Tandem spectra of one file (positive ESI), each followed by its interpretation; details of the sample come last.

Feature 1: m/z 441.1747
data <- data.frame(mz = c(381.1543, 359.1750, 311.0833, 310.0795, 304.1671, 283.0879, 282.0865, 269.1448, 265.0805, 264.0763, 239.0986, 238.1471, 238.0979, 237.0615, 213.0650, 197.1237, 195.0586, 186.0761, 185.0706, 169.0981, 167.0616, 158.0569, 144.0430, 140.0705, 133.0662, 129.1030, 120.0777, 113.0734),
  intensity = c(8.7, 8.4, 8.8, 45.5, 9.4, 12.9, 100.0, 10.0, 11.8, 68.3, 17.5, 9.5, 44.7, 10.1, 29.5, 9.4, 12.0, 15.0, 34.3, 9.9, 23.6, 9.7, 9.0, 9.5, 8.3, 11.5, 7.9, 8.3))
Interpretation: Likely formula C22H24N4O6 ([M+H]+, ion C22H25N4O6+). This scan alone may not settle the call. Retention 5.2 min.

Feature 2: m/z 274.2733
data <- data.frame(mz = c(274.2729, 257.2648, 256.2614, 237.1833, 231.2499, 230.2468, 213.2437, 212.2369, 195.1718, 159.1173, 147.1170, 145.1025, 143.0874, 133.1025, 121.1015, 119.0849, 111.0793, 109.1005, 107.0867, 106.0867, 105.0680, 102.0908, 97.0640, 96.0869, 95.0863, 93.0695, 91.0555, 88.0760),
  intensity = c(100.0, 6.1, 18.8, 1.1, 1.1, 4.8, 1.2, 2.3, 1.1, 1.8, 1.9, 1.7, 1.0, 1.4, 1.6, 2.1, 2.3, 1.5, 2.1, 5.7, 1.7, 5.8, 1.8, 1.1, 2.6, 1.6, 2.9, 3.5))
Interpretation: Tentative composition C16H36NO2+. Retention 5.3 min.
Structure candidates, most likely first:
- Lauryldiethanolamine, CCCCCCCCCCCCN(CCO)CCO as [M+H]+ (25%)
- Palmitic acid, CCCCCCCCCCCCCCCC(=O)O as [M+NH4]+ (9%)
- not listed (66%)

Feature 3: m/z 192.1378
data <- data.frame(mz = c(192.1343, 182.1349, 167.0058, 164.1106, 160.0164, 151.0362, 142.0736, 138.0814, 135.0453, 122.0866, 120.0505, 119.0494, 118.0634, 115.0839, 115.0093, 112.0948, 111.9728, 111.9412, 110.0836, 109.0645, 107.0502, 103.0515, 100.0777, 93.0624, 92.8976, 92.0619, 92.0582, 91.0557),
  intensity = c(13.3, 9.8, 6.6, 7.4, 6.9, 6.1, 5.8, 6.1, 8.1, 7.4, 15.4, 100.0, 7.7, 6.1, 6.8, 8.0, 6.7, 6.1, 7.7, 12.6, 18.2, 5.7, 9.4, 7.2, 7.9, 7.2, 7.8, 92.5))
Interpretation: Composition C12H18NO+; not identified further. This scan alone may not settle the call. Retention 5.3 min.

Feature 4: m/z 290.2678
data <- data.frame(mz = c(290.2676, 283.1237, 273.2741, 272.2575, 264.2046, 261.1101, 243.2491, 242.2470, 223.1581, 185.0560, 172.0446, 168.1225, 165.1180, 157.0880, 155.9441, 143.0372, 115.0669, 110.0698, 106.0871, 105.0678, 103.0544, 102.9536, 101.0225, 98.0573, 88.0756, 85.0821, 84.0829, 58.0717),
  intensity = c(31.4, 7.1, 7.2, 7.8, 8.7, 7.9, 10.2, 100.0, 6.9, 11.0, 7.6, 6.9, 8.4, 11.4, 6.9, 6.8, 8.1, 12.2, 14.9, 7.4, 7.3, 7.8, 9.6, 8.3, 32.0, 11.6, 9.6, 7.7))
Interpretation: Tentative composition C16H36NO3+. Retention 5.4 min.

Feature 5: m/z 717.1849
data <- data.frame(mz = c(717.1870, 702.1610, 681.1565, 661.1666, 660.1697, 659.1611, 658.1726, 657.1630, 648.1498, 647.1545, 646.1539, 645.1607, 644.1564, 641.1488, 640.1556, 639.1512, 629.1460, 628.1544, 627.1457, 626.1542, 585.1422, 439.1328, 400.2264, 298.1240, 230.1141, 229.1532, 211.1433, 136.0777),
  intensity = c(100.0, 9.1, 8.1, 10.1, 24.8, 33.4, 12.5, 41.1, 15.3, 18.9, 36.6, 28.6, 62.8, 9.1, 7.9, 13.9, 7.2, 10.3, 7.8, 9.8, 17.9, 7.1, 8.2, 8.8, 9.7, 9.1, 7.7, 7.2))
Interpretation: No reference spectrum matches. Formula: undetermined. Losses from the precursor: C2H4O2 to 657.1630, C5H8O4 to 585.1422. Retention 5.5 min.

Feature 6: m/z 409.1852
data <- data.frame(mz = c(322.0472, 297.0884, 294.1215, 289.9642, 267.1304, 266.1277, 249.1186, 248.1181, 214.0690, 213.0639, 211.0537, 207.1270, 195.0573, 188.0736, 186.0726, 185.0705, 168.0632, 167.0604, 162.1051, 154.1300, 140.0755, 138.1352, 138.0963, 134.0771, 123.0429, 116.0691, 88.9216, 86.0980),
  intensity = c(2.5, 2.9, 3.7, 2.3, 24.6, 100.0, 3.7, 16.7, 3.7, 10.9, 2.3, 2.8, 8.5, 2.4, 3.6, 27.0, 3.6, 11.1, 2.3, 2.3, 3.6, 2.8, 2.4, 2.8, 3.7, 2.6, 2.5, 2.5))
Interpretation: Tentatively CC(C)C(NC(=O)c1cc2c(cn1)[nH]c1ccccc12)C(=O)N1CCCC1C(=O)O or a related isomer (C22H24N4O4, [M+H]+). Retention 5.5 min.
Structure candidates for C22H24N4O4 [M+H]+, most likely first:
- CC(C)C(NC(=O)c1cc2c(cn1)[nH]c1ccccc12)C(=O)N1CCCC1C(=O)O (60%)
- not listed (40%)

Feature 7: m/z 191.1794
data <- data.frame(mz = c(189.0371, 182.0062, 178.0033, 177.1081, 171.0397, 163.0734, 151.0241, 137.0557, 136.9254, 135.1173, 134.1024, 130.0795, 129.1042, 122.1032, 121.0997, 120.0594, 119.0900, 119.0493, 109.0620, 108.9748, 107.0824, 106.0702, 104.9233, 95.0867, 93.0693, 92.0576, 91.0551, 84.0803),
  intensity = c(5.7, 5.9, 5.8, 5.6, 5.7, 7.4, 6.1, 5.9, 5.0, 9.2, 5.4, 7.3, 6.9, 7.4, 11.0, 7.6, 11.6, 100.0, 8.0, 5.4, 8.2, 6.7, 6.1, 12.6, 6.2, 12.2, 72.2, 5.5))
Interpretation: Tentative composition C14H23+. Much of the strong signal is not assigned to this ion. Retention 5.5 min.

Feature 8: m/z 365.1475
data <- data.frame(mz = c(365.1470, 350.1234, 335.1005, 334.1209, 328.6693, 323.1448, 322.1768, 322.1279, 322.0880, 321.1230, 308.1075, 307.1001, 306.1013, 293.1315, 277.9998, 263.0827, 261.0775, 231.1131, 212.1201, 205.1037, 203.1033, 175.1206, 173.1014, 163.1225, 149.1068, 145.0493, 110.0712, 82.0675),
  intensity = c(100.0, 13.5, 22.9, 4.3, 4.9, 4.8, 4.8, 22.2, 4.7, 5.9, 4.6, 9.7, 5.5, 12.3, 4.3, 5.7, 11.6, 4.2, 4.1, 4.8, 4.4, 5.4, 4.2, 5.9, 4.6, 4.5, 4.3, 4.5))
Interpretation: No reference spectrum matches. Tentative formulas, best first: C21H21N2O4+ (score 0.10, explains 80%). Retention 5.6 min.

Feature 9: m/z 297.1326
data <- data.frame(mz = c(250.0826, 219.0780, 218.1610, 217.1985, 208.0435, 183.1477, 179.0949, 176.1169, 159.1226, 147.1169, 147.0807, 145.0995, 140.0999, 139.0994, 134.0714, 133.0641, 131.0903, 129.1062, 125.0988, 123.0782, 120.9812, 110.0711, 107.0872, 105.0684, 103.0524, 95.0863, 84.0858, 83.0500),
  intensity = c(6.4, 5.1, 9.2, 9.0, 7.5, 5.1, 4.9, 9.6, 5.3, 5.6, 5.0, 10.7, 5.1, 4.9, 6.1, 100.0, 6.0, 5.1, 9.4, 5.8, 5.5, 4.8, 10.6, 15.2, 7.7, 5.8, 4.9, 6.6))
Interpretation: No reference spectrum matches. Formula: undetermined. By mass alone: 107.0872 C8H11+, 95.0863 C7H11+. Retention 5.6 min.

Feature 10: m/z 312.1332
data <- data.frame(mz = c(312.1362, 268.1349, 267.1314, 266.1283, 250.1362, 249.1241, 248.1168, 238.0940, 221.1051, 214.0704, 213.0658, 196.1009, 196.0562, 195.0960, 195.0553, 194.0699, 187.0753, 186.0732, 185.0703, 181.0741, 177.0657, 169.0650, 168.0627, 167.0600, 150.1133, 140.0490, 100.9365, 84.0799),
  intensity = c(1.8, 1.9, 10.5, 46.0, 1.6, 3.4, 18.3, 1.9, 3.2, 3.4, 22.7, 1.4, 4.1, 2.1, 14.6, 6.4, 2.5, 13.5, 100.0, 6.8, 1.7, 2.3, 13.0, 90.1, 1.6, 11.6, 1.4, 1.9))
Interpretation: Tentatively CC(C)C(NC(=O)c1cc2c(cn1)[nH]c1ccccc12)C(=O)O (C17H17N3O3, [M+H]+). Retention 5.7 min.
Structure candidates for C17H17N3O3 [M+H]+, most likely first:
- CC(C)C(NC(=O)c1cc2c(cn1)[nH]c1ccccc12)C(=O)O (58%)
- CC(C)C(NC(=O)c1nccc2c1[nH]c1ccccc12)C(=O)O (in silico) (5%)
- not listed (37%)

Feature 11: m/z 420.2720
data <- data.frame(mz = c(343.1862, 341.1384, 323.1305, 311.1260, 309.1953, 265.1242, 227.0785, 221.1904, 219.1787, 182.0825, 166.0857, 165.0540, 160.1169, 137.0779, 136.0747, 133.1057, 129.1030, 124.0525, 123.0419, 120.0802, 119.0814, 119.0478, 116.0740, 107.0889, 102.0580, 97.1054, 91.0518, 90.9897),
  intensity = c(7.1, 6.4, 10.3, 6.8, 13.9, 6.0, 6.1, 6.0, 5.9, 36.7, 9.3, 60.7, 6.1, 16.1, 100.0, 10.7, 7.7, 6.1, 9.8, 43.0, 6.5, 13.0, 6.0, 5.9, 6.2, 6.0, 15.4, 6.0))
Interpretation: Tentative composition C24H38NO5+. Retention 5.7 min.
Structure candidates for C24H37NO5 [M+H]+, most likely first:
- CCCCCCCCCCCCC(=O)CC(=O)NC(Cc1ccc(O)cc1)C(=O)O (38%)
- 2-(dodecanoylamino)-3-(4-propanoyloxyphenyl)propanoic acid, CCCCCCCCCCCC(=O)NC(Cc1ccc(OC(=O)CC)cc1)C(=O)O (3%)
- not listed (59%)

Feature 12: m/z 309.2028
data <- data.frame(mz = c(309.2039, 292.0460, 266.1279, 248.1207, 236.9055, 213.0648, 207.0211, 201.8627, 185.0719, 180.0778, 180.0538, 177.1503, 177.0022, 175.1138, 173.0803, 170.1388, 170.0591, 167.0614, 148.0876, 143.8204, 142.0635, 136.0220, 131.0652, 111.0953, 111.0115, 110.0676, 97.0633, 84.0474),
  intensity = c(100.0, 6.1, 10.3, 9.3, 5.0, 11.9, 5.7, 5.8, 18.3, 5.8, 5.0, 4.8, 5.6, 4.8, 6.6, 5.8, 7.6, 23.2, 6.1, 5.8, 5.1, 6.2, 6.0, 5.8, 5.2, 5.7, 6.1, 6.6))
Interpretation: Tentative composition C16H30NaO4+. This ion alone may not settle the call. Retention 5.7 min.

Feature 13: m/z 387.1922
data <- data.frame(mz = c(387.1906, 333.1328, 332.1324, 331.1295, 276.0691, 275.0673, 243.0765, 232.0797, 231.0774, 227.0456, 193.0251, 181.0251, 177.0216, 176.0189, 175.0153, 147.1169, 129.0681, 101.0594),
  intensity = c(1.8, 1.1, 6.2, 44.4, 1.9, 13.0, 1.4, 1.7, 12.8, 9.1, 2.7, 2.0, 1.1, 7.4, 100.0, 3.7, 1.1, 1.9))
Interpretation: Tentative composition C19H32O6P+. Retention 5.8 min.
Structure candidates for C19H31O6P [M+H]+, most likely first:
- CC(C)(C)c1ccc(OP2(=O)OCC(CO)(CO)CO2)c(C(C)(C)C)c1 (in silico) (18%)
- not listed (82%)

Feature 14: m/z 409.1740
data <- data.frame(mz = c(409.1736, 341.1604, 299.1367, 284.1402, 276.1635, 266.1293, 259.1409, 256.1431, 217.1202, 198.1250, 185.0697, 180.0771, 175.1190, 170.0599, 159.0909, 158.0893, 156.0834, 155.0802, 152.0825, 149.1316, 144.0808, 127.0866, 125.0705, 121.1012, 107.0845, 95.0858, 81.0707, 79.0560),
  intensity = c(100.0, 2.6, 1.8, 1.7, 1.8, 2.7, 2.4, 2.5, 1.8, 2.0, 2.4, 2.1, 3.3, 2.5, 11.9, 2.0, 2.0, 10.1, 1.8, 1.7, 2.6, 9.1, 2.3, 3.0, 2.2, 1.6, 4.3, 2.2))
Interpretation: Tentative composition C21H26N2NaO5+. This ion alone may not settle the call. Retention 5.8 min.

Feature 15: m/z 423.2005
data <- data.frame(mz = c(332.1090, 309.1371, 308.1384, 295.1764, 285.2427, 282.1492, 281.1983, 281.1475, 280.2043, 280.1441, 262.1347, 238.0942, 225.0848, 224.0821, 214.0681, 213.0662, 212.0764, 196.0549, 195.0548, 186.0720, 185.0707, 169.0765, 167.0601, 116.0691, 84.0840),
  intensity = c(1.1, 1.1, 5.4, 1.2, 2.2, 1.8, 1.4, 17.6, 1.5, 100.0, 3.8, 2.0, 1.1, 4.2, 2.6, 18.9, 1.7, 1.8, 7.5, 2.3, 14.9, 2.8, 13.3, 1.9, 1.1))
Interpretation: Tentatively CC(C)CC(NC(=O)c1cc2c(cn1)[nH]c1ccccc12)C(=O)N1CCCC1C(=O)O or a related isomer (C23H26N4O4, [M+H]+). Likely class: Carboxylic acids and derivatives. Retention 5.8 min.
Structure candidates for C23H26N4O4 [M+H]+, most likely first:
- CC(C)CC(NC(=O)c1cc2c(cn1)[nH]c1ccccc12)C(=O)N1CCCC1C(=O)O (67%)
- CCC(C)C(NC(=O)c1cc2c(cn1)[nH]c1ccccc12)C(=O)N1CCCC1C(=O)O (6%)
- not listed (27%)

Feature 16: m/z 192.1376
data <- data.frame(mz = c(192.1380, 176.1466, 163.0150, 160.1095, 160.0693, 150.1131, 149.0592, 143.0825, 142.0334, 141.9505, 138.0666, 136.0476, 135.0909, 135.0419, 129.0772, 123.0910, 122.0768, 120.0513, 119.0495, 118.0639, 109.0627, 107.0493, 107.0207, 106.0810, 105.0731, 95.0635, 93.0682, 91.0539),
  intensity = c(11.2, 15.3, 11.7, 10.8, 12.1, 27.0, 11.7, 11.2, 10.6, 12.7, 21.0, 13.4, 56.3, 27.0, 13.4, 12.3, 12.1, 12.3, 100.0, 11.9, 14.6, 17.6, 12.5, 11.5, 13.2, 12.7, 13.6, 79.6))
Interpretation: Likely formula C12H17NO ([M+H]+, ion C12H18NO+). Much of the strong signal is not assigned to this ion. Retention 5.8 min.

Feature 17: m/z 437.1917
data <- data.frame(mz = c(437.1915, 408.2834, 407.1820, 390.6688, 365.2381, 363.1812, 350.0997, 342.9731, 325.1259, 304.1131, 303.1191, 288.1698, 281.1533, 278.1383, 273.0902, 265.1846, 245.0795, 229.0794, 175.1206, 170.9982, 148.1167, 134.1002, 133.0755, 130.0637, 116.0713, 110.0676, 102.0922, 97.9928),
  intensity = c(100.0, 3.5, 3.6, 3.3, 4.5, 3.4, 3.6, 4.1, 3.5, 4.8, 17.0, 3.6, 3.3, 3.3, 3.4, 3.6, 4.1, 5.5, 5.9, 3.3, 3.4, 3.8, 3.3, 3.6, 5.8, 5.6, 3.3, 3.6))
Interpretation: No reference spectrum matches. Formula: undetermined. Losses from the precursor: CH2O to 407.1820. By mass alone: 116.0713 C5H10NO2+. Retention 5.8 min.

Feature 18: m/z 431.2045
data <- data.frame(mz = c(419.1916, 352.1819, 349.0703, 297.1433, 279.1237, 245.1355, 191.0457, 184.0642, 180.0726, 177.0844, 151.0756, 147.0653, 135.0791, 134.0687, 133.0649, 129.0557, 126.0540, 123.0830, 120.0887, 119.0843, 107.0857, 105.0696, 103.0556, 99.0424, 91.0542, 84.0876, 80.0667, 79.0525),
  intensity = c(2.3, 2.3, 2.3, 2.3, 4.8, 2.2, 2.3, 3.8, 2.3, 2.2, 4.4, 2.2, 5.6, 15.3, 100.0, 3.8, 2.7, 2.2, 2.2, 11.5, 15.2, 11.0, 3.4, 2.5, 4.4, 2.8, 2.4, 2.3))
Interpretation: Tentative composition C24H31O7+. This scan alone may not settle the call. Retention 5.8 min.

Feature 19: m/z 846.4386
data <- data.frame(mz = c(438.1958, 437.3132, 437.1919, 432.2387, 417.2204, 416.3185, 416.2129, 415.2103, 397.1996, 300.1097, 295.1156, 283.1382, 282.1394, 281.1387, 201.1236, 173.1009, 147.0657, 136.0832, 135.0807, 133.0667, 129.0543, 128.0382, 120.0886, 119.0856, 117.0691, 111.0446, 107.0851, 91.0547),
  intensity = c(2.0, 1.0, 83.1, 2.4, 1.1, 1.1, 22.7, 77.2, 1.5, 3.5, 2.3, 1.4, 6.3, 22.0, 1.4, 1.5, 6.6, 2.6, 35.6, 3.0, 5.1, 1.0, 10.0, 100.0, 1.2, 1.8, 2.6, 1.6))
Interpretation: Tentative composition C48H64NO12+. This ion alone may not settle the call. Retention 5.9 min.

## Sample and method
Source given for the study: environmental samples
Mass spectrometer: maXis
Preparation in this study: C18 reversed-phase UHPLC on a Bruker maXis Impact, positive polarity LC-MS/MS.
Setting: cave
Material: bacterial isolate
Title: Cave Bacteria Metabolic Profiling
Keywords: Cave Bacteria
